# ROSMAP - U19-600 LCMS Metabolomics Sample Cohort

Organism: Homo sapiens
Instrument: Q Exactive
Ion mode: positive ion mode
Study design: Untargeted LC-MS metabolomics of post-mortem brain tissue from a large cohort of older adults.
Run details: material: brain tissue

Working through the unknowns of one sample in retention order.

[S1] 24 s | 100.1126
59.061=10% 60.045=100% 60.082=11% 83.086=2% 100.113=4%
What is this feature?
Likely formula C6H13N ([M+H]+, ion C6H14N+). Some main peaks are unassigned, so the spectrum may be mixed.

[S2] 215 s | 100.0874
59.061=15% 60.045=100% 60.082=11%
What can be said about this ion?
Small ions: 59.061 C2H7N2+.

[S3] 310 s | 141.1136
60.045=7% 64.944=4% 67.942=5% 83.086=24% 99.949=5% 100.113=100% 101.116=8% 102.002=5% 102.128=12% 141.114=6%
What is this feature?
Best ion formula, uncertain: C6H13N4+. This ion alone may not settle the call. Some main peaks are unassigned, so the spectrum may be mixed.

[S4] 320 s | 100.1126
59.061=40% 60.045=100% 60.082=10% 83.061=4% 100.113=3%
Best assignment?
Likely formula C6H13N ([M+H]+, ion C6H14N+). Some main peaks are unassigned, so the spectrum may be mixed.

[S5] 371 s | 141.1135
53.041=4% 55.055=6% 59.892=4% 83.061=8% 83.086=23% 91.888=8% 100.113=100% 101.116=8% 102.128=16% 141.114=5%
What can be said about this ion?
Small ions: 102.128 C6H16N+, 100.113 C6H14N+, 83.086 C6H11+, 83.061 C4H7N2+.

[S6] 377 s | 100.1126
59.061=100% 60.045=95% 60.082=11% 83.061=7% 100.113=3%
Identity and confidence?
Likely formula C6H13N ([M+H]+, ion C6H14N+). Some main peaks are unassigned, so the spectrum may be mixed.

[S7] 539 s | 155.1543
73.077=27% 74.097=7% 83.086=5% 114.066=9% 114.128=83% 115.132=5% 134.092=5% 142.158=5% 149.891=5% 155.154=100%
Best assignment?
Best ion formula, uncertain: C9H19N2+. Estimated probability 0.83.
Fragment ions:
  73.077 C3H9N2+ loss of C6H10
  74.097 C4H12N+ loss of C5H7N
  83.086 C6H11+ loss of C3H8N2
  114.128 C7H16N+ loss of C2H3N
  155.154 C9H19N2+ precursor

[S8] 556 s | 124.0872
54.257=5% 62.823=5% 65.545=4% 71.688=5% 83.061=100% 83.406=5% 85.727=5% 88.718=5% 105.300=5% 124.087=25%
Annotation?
Composition C6H10N3+; not identified further. This scan alone may not settle the call. Estimated probability 0.97.
Fragment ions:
  83.061 C4H7N2+ loss of C2H3N
  124.087 C6H10N3+ precursor

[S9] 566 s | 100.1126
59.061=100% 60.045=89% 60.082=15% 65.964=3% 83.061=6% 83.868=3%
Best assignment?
Likely formula C6H13N ([M+H]+, ion C6H14N+). Some main peaks are unassigned, so the spectrum may be mixed.
